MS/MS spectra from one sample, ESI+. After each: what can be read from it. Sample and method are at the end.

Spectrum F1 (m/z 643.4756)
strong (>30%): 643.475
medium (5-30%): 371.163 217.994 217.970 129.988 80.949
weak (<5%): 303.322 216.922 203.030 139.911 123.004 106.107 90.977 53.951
Composition C34H68NaO9+; not identified further. Another ion of the same compound would help confirm this. Observed at 683 s.

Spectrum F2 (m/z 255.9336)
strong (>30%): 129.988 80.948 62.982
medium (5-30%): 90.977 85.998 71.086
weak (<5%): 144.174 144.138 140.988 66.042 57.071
Reads as inorganic or metal-containing ion. Observed at 686 s.

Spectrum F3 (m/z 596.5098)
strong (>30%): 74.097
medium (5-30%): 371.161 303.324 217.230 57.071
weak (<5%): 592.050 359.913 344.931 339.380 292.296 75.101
Low-mass fragments fit 74.097 C4H12N+, 57.071 C4H9+. No confident formula. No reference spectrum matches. Observed at 657 s.

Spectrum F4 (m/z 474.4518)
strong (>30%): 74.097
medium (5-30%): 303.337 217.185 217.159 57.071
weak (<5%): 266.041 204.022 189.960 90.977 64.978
Tentative composition C28H60NO4+. A better scan would help confirm this. Observed at 690 s.
Peak assignments: 57.071 = C4H9+

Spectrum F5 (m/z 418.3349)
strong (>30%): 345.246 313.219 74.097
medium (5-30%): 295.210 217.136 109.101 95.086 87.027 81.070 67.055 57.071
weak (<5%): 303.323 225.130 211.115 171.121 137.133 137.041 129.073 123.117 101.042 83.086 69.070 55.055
Formula candidates: C23H48NO3S+ (63% of fragment height). The first would be C23H47NO3S as [M+H]+. If C23H48NO3S+: main product ions: 345.246 C19H37O3S+, 109.101 C8H13+, 95.086 C7H11+, 87.027 C4H7S+, 81.070 C6H9+, 74.097 C4H12N+, 67.055 C5H7+, 57.071 C4H9+. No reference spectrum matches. Observed at 682 s.

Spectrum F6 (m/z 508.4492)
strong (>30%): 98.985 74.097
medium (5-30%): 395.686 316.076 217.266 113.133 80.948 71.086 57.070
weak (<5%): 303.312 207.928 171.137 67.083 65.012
Formula candidates: C28H63NO4P+ (57% of fragment height). If C28H63NO4P+: assigned ions: 113.133 C8H17+, 98.985 H4O4P+, 74.097 C4H12N+, 71.086 C5H11+, 57.070 C4H9+. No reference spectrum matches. Observed at 645 s.

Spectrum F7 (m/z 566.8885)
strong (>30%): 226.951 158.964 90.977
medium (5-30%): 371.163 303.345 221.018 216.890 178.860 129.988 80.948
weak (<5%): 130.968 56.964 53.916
Reads as inorganic or metal-containing ion. Observed at 697 s.

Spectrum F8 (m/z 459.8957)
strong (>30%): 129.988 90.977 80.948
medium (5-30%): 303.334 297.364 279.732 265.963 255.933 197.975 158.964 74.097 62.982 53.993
Reads as inorganic or metal-containing ion. Observed at 697 s.

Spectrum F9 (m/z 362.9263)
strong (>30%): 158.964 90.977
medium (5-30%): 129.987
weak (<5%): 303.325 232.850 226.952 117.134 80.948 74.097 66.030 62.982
Likely salt cluster ion: C5H5O10Na6+. Observed at 679 s.

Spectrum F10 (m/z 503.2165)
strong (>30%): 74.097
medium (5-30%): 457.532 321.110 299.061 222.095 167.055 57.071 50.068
Low-mass fragments fit 74.097 C4H12N+, 57.071 C4H9+. No confident formula. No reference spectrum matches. Observed at 661 s.

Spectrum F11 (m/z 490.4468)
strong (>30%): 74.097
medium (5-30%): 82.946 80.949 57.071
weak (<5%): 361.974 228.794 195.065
Tentative composition C28H60NO5+. Observed at 647 s.
Peak assignments: 57.071 = C4H9+

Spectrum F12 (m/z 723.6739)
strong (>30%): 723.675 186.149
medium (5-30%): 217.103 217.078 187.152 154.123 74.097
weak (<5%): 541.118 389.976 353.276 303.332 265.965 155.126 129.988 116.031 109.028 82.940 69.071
Low-mass fragments fit 154.123 C9H16NO+, 74.097 C4H12N+. No confident formula. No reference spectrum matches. Observed at 692 s.

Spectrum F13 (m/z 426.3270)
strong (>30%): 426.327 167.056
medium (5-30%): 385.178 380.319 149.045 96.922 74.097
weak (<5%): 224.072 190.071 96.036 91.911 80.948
Low-mass fragments fit 149.045 C5H9O5+, 74.097 C4H12N+. No confident formula. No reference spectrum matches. Observed at 691 s.

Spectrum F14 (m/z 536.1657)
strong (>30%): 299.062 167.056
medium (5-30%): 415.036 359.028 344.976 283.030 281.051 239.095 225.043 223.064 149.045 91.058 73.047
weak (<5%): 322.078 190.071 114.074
Reads as siloxane background ion. Observed at 667 s.

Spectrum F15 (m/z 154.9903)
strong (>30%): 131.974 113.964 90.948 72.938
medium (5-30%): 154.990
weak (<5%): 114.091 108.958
Reads as inorganic or metal-containing ion. Observed at 646 s.

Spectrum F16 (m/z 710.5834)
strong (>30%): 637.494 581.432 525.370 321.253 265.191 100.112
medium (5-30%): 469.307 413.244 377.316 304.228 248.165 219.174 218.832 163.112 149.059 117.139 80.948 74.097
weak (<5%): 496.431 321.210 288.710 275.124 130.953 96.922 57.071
Low-mass fragments fit 163.112 C11H15O+, 117.139 C6H17N2+, 100.112 C6H14N+, 74.097 C4H12N+. No confident formula. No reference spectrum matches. Observed at 637 s.

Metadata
Instrument: Q Exactive HF
Preparation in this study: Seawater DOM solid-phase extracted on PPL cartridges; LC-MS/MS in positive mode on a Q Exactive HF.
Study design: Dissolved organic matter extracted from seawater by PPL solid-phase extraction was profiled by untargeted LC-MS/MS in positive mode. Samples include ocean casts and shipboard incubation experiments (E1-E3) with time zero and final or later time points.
Run details: method: LC-MS/MS positive mode, Q Exactive HF; run type: pooled QC
Data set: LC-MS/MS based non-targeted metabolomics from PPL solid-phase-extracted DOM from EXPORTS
Tags: DOM, LC-MS/MS
